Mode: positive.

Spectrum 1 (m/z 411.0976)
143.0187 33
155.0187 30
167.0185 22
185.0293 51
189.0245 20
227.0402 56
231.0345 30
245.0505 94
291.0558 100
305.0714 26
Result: Mass differences fit C6H12O6 to 231.0345. Observed at 0.3 min.

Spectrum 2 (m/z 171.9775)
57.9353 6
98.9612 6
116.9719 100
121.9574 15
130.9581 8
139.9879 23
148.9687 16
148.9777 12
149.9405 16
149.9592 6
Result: Reads as inorganic or metal-containing ion. Observed at 11.9 min.

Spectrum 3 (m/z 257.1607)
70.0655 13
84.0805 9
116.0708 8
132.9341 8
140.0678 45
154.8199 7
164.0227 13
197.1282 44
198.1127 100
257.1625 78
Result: Fragments with one fitting formula: 116.0708 C5H10NO2+, 84.0805 C5H10N+, 70.0655 C4H8N+. Observed at 0.6 min.

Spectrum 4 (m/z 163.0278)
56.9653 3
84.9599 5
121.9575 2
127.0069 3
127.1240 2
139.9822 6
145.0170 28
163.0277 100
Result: Mass differences fit H2O to 145.0170, 2 H2O to 127.0069. Observed at 1.1 min.

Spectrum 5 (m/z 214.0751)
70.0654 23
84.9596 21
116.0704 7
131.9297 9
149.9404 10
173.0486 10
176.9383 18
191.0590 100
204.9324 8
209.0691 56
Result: Fragments with one fitting formula: 70.0654 C4H8N+. Observed at 3.6 min.

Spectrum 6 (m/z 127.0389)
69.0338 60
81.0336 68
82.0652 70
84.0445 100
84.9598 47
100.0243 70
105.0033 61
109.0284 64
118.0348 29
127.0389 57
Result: Mass differences fit H2O to 109.0284, CH2O2 to 81.0336. Fragments with one fitting formula: 109.0284 C6H5O2+, 81.0336 C5H5O+, 69.0338 C4H5O+. Observed at 0.3 min.

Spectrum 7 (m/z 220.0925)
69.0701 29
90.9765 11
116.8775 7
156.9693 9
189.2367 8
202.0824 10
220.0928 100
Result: Mass differences fit H2O to 202.0824. Observed at 3.6 min.

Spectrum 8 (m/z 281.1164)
89.9500 4
133.0647 100 C9H9O+
149.0589 5 C9H9O2+
230.2470 5
235.1145 5
263.1060 20 C18H15O2+ (H2O lost)
281.1168 24 C18H17O3+ (precursor)
Result: Ion formula C18H17O3+; adduct and structure open. Observed at 3.6 min.
Chance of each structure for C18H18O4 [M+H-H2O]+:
0.30 Enterolactone, O=C1OCC(Cc2cccc(O)c2)C1Cc1cccc(O)c1
0.70 not listed

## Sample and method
Organism: Rattus norvegicus
Mass spectrometer: Q Exactive
Preparation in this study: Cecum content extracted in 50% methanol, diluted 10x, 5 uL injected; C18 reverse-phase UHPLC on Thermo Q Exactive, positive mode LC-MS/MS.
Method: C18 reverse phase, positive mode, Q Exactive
Extract: 50% MeOH
Setting: site MI
Material: cecum
Data set: CMI - SEED - Cecum Metabolomics
Accession: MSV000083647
